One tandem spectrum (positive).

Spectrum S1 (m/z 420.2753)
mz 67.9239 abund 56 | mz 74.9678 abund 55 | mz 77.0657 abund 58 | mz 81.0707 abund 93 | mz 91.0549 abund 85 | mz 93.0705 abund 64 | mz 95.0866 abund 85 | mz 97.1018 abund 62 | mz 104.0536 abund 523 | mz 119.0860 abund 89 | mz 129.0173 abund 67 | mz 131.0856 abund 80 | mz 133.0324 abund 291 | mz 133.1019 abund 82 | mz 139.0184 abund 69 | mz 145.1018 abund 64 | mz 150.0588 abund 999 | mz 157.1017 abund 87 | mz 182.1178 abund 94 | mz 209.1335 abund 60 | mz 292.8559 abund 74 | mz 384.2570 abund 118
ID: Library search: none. Formula: undetermined. Fragments with one fitting formula: 157.1017 C12H13+, 145.1018 C11H13+, 133.1019 C10H13+, 131.0856 C10H11+, 119.0860 C9H11+, 97.1018 C7H13+, 93.0705 C7H9+, 91.0549 C7H7+. Eluted at 13.4 min.

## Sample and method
Organism: Bacillus amyloliquefaciens
Acquired on: Q Exactive
Preparation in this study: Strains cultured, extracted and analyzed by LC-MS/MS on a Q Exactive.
This injection: strain: GZYCT-4
Dataset: Tiny Earth JGI strains Batch 1
